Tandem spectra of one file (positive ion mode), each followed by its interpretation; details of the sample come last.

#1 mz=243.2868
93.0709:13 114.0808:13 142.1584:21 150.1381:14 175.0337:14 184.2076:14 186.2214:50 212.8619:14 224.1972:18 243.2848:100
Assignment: Best ion formula, uncertain: C16H36N+. What was isolated is the M+1 isotope of that ion. RT 303 s.

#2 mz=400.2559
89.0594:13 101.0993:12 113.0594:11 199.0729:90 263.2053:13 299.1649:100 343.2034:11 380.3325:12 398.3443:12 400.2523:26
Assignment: By mass alone: 89.0594 C4H9O2+. Formula: undetermined. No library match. RT 319 s.

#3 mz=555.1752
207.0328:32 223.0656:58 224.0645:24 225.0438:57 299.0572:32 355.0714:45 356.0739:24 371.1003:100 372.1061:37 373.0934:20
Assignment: Likely siloxane background ion. Estimated probability 0.95. RT 410 s.

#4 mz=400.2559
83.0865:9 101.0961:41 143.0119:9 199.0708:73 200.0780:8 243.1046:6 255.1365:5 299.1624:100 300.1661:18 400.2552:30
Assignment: [M+H]+ of C18H39O7P, probably Tri(butoxyethyl)phosphate, CCCCOCCOP(=O)(OCCOCCCC)OCCOCCCC. What was isolated is the M+1 isotope of that ion. Estimated probability 0.80. RT 414 s.

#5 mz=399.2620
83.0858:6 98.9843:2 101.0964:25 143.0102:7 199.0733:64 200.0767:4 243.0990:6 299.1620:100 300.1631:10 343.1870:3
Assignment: By mass alone: 101.0964 C6H13O+, 83.0858 C6H11+. Formula: undetermined. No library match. RT 434 s.

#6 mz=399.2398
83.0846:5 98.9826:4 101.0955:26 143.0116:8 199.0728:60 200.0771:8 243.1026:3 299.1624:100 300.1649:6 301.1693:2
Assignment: By mass alone: 83.0846 C6H11+. Formula candidates: C22H31N4O3+ (score 0.11, explains 73%). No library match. RT 445 s.

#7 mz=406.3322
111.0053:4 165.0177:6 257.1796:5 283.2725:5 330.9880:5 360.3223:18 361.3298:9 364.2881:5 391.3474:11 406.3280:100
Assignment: Best ion formula, uncertain: C25H44NO3+. RT 465 s.

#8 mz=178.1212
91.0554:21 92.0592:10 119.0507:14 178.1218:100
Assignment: Best ion formula, uncertain: C11H16NO+. This scan alone may not settle the call. RT 469 s.

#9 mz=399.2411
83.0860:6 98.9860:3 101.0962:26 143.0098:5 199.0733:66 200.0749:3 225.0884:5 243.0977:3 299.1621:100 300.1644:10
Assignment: By mass alone: 101.0962 C6H13O+, 83.0860 C6H11+. Formula: undetermined. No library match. RT 476 s.

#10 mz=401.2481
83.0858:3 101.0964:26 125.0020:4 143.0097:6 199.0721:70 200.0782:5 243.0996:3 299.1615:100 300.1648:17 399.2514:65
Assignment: Best ion formula, uncertain: C18H40O7P+. What was isolated is the M+2 isotope of that ion. Estimated probability 0.51. RT 480 s.

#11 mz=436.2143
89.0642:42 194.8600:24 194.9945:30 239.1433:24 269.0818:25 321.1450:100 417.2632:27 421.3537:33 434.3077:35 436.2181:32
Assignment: Formula: undetermined. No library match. RT 486 s.

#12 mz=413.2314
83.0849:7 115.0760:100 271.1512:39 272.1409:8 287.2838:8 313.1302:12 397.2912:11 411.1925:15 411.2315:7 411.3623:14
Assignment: Best ion formula, uncertain: C25H33O5+. This scan alone may not settle the call. Estimated probability 0.81. RT 488 s.
Annotated peaks: 115.0760 = C6H11O2+; 83.0849 = C6H11+

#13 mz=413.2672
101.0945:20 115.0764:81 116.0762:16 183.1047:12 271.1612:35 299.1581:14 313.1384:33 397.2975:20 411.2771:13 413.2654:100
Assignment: Formula: undetermined. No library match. RT 495 s.

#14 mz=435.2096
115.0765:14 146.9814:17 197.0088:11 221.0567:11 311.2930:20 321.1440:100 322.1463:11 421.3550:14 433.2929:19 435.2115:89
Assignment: C18H37NaO8P+; most likely C18H37O8P as [M+Na]+. No structure assigned. Estimated probability 0.75. RT 498 s.
Annotated peaks: 435.2115 = C18H37NaO8P+ (precursor); 146.9814 = C2H5NaO4P+
Ranked candidates for C18H37O8P [M+Na]+: bis(2-butoxyethyl) 2-(4-oxobutoxy)ethyl phosphate, CCCCOCCOP(=O)(OCCOCCCC)OCCOCCCC=O, p=43%; none of these, p=57%

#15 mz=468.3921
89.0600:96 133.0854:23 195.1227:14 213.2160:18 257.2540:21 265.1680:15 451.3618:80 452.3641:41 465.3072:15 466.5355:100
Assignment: Best ion formula, uncertain: C24H54NO7+. The call may need more than this one scan. RT 507 s.

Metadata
Instrument: maXis
Study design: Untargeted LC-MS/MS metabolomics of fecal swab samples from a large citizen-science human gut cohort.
This injection: run type: blank
Project: AmericanGut3K dataset
MassIVE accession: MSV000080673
